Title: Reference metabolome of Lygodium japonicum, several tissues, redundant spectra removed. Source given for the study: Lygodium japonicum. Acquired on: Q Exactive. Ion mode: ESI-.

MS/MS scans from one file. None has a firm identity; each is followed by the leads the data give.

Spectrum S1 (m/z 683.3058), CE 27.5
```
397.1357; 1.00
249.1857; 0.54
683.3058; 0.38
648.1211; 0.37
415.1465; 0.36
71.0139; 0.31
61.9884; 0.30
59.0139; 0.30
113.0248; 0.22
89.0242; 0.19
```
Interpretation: Fragments with one fitting formula: 113.0248 C5H5O3-, 89.0242 C3H5O3-, 71.0139 C3H3O2-, 59.0139 C2H3O2-. Commonly read as 113.0248 (hexuronic acid or hexose fragment), 89.0242 (lactate), though other structures fit. Formula: undetermined. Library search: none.

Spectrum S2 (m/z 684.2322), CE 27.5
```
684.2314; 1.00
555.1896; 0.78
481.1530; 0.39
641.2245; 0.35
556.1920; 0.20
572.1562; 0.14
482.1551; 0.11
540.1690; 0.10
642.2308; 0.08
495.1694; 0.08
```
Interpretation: Losses from the precursor: C5H7NO3 to 555.1896, C8H13NO5 to 481.1530. Formula: undetermined. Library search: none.

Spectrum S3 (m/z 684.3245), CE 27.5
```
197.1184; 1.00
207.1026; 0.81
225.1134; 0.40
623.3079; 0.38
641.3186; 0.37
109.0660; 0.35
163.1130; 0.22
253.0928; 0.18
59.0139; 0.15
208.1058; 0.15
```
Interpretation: Losses from the precursor: HNCO to 641.3186. Fragments with one fitting formula: 163.1130 C11H15O-, 109.0660 C7H9O-, 59.0139 C2H3O2-. Formula: undetermined. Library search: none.

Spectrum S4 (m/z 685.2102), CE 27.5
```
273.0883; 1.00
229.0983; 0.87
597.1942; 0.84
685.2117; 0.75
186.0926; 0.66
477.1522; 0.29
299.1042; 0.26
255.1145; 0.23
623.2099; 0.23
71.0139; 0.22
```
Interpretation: Fragments with one fitting formula: 71.0139 C3H3O2-. Candidate ion formulas, none certain: C29H37N2O17- 0.34. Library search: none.

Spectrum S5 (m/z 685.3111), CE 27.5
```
685.3072; 1.00 C33H49O15- precursor
197.1185; 0.66 C11H17O3-
207.1028; 0.32 C12H15O3-
109.0660; 0.22 C7H9O-
225.1133; 0.17 C12H17O4-
59.0138; 0.13 C2H3O2-
163.1131; 0.11 C11H15O-
179.1075; 0.10 C11H15O2-
71.0139; 0.09 C3H3O2-
208.1066; 0.06
```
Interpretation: C33H49O15-; most likely C33H50O15 as [M-H]-. No structure assigned. (p = 0.75)

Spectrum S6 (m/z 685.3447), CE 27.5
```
685.3448; 1.00 C34H53O14- precursor
173.0819; 0.71 C8H13O4-
57.0345; 0.31 C3H5O-
191.1078; 0.22 C12H15O2-
134.0614; 0.11
136.0532; 0.10 C8H8O2-•
149.0608; 0.10 C9H9O2-
87.0452; 0.09 C4H7O2-
178.0508; 0.09
59.0138; 0.07 C2H3O2-
```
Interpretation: Ion formula probably C34H53O14-. (p = 0.60)

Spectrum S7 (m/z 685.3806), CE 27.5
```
685.3813; 1.00 C35H57O13- precursor
150.0687; 0.37 C9H10O2-•
523.3279; 0.22 C29H47O8- loss of C6H10O5
179.1078; 0.15 C11H15O2-
163.0765; 0.07 C10H11O2-
164.0842; 0.06 C10H12O2-•
365.2328; 0.05
407.2810; 0.05 C24H39O5-
505.3169; 0.04 C29H45O7- loss of C6H12O6
524.3345; 0.03
```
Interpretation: Ion formula probably C35H57O13-. (p = 0.81)

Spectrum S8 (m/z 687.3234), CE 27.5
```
209.1184; 1.00 C12H17O3-
171.1028; 0.46 C9H15O3-
61.9884; 0.39
223.0978; 0.29 C12H15O4-
687.3237; 0.19 C33H51O15- precursor
227.1292; 0.17 C12H19O4-
71.0138; 0.13 C3H3O2-
205.0868; 0.12 C12H13O3-
253.0934; 0.10 C9H17O8-
669.3141; 0.09 C33H49O14- loss of H2O
```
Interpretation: Ion formula probably C33H51O15-. (p = 0.81)

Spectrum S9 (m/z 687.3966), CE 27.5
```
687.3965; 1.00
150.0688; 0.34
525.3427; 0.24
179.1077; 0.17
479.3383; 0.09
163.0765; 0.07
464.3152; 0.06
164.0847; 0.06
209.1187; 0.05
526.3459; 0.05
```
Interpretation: Formula: undetermined. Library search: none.

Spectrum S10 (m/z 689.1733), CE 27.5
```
163.0402; 1.00 C9H7O3-
147.0453; 0.97 C9H7O2-
437.1084; 0.85
119.0505; 0.80 C8H7O-
165.0559; 0.72 C9H9O3-
145.0298; 0.68 C9H5O2-
129.0195; 0.59 C5H5O4-
69.0872; 0.56
59.0138; 0.55 C2H3O2-
207.0667; 0.35 C11H11O4-
```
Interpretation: C32H33O17-; most likely C32H34O17 as [M-H]-. No structure assigned. (p = 0.73)

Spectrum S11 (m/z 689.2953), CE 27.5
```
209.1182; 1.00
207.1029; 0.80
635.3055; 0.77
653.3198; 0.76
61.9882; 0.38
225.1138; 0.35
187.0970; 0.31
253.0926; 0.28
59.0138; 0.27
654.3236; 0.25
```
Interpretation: Losses from the precursor: HCl to 653.3198. Fragments with one fitting formula: 59.0138 C2H3O2-. Formula: undetermined. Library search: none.

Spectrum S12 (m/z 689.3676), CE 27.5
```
453.1535; 1.00 C18H30O11P-
689.3666; 0.42 C34H58O12P- precursor
152.9959; 0.35 C3H6O5P-
207.1030; 0.25 C12H15O3-
253.2172; 0.23 C16H29O2-
78.9591; 0.19 O3P-
225.1134; 0.19 C12H17O4-
454.1561; 0.14
109.0660; 0.13 C7H9O-
435.1425; 0.08 C18H28O10P-
```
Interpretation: Ion formula probably C34H58O12P-.

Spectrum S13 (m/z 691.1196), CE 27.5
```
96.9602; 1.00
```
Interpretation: Candidate ion formulas, none certain: C27H31O19S- 0.82. The first would be C27H32O19S as [M-H]-. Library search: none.

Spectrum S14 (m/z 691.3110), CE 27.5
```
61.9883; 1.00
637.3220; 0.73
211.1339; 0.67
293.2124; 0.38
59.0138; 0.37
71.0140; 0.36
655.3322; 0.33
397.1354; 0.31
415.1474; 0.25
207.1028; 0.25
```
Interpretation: Fragments with one fitting formula: 71.0140 C3H3O2-, 59.0138 C2H3O2-. Formula: undetermined. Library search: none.

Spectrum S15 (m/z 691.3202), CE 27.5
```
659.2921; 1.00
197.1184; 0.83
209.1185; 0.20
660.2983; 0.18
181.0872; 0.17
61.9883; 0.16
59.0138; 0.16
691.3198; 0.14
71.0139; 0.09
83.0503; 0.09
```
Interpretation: Fragments with one fitting formula: 83.0503 C5H7O-, 71.0139 C3H3O2-, 59.0138 C2H3O2-. Formula: undetermined. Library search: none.

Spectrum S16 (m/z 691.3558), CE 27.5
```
293.2126; 1.00 C18H29O3-
415.1461; 0.25 C15H27O13-
397.1355; 0.22 C15H25O12-
59.0139; 0.18 C2H3O2-
71.0139; 0.15 C3H3O2-
89.0246; 0.13 C3H5O3-
294.2161; 0.13
61.9884; 0.10
101.0245; 0.10 C4H5O3-
195.1393; 0.06 C12H19O2-
```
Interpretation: Ion formula probably C33H55O15-. (p = 0.80)

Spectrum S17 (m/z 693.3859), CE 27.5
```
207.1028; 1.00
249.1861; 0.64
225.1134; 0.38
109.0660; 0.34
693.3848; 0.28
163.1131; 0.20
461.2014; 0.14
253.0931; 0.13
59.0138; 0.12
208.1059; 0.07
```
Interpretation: Fragments with one fitting formula: 163.1131 C11H15O-, 109.0660 C7H9O-, 59.0138 C2H3O2-. Formula: undetermined. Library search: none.

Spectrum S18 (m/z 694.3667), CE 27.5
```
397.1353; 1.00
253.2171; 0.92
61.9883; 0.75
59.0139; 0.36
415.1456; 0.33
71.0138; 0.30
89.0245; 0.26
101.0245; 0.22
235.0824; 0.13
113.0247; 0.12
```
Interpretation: Fragments with one fitting formula: 113.0247 C5H5O3-, 101.0245 C4H5O3-, 89.0245 C3H5O3-, 71.0138 C3H3O2-, 59.0139 C2H3O2-. Commonly read as 89.0245 (lactate), though other structures fit. Formula: undetermined. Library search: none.

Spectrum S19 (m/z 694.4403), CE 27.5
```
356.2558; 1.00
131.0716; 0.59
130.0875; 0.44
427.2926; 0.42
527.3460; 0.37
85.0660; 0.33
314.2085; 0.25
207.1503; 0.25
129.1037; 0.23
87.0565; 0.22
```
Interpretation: Fragments with one fitting formula: 131.0716 C6H11O3-, 130.0875 C6H12NO2-, 129.1037 C6H13N2O-, 87.0565 C3H7N2O-, 85.0660 C5H9O-. Candidate ion formulas, none certain: C35H60N5O9- 0.23. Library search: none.

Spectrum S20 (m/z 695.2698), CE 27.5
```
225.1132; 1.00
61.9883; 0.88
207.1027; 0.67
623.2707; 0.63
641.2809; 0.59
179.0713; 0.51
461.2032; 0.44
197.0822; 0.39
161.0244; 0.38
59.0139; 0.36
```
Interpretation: Fragments with one fitting formula: 59.0139 C2H3O2-. Formula: undetermined. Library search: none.

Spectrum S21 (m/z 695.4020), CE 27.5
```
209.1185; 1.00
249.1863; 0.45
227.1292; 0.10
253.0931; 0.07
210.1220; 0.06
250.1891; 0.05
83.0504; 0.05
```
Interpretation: Candidate ion formulas, none certain: C38H55N4O8- 0.09. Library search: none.

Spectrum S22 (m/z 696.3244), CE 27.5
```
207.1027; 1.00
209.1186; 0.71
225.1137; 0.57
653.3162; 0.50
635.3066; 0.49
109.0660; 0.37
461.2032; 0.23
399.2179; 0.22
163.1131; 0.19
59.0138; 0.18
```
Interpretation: Fragments with one fitting formula: 163.1131 C11H15O-, 109.0660 C7H9O-, 59.0138 C2H3O2-. Formula: undetermined. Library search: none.

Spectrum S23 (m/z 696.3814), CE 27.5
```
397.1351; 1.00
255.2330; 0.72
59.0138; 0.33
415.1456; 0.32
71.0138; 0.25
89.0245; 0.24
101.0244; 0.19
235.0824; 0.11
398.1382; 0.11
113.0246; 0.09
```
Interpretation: Fragments with one fitting formula: 113.0246 C5H5O3-, 101.0244 C4H5O3-, 89.0245 C3H5O3-, 71.0138 C3H3O2-, 59.0138 C2H3O2-. Commonly read as 89.0245 (lactate), though other structures fit. Formula: undetermined. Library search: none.

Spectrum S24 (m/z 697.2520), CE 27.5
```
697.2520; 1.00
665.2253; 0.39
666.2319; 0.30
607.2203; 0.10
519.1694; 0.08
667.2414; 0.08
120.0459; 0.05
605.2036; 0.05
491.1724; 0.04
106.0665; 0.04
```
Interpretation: Losses from the precursor: CH2O to 667.2414. Fragments with one fitting formula: 106.0665 C7H8N-. Formula: undetermined. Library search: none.

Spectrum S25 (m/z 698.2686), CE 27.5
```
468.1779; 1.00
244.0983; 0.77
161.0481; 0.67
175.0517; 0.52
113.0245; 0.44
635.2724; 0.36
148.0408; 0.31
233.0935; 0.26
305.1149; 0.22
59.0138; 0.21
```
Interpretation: Fragments with one fitting formula: 113.0245 C5H5O3-, 59.0138 C2H3O2-. Commonly read as 113.0245 (hexuronic acid or hexose fragment), though other structures fit. Formula: undetermined. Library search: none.

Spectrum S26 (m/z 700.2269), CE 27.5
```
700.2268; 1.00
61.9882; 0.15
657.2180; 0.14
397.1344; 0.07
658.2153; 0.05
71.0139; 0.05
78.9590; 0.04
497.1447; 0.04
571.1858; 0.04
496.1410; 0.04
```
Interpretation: Losses from the precursor: C5H7NO3 to 571.1858. Fragments with one fitting formula: 71.0139 C3H3O2-. Formula: undetermined. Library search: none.

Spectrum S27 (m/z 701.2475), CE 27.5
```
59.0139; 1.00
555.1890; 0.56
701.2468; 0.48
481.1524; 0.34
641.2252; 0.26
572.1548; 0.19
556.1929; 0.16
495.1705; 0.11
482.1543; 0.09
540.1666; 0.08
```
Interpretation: Candidate ion formulas, none certain: C34H39F2N4O8S- 0.81. The first would be C34H40F2N4O8S as [M-H]-. Assuming C34H39F2N4O8S-: peaks explained: 641.2252 C32H35F2N4O6S-, 572.1548 C32H27FNO6S-, 59.0139 C2H3O2-. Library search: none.

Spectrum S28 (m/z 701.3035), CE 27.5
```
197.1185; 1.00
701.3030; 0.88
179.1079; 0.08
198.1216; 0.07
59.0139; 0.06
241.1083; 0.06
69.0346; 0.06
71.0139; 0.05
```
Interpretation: Candidate ion formulas, none certain: C33H49O16- 0.90. The first would be C33H50O16 as [M-H]-. Assuming C33H49O16-: peaks explained: 241.1083 C12H17O5-, 197.1185 C11H17O3-, 179.1079 C11H15O2-, 71.0139 C3H3O2-, 69.0346 C4H5O-, 59.0139 C2H3O2-. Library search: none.

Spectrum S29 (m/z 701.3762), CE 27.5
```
701.3759; 1.00 C35H57O14- precursor
173.0820; 0.68 C8H13O4-
57.0345; 0.24 C3H5O-
150.0688; 0.19 C9H10O2-•
364.2260; 0.16 C21H32O5-•
365.2327; 0.13
87.0452; 0.10 C4H7O2-
203.0926; 0.08 C9H15O5-
163.0764; 0.08 C10H11O2-
179.1080; 0.08 C11H15O2-
```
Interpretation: C35H57O14-; most likely C35H58O14 as [M-H]-. No structure assigned. (p = 0.79)

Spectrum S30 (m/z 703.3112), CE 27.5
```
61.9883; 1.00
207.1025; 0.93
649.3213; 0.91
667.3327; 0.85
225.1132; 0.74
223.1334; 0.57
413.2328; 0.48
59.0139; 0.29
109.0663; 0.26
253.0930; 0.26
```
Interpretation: Fragments with one fitting formula: 109.0663 C7H9O-, 59.0139 C2H3O2-. Formula: undetermined. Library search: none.

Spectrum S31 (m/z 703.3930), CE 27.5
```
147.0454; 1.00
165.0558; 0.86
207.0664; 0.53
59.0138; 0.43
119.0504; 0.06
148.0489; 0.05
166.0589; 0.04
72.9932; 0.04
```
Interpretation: Fragments with one fitting formula: 59.0138 C2H3O2-. Candidate ion formulas, none certain: C36H55N4O10- 0.08. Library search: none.

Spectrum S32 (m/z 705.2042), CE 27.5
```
151.0039; 1.00
361.0719; 0.80 C21H13O6-
379.0822; 0.71 C21H15O7-
178.9988; 0.40
333.0770; 0.35 C20H13O5-
705.2043; 0.29 C33H37O17- precursor
107.0141; 0.23
152.0119; 0.22 C7H4O4-•
378.0747; 0.19 C21H14O7-•
65.0033; 0.16 C4HO-
```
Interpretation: C33H37O17-; most likely C33H38O17 as [M-H]-. No structure assigned. (p = 0.86)

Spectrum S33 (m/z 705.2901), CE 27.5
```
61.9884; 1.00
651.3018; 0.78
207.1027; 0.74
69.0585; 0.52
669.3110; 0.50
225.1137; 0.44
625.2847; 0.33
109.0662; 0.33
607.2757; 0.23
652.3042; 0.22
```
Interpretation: Fragments with one fitting formula: 109.0662 C7H9O-. Formula: undetermined. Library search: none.

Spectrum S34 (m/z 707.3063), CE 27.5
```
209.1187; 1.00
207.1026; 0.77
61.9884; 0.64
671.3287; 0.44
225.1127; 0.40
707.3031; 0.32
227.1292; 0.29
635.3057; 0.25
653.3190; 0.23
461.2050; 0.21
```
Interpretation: Formula: undetermined. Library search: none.
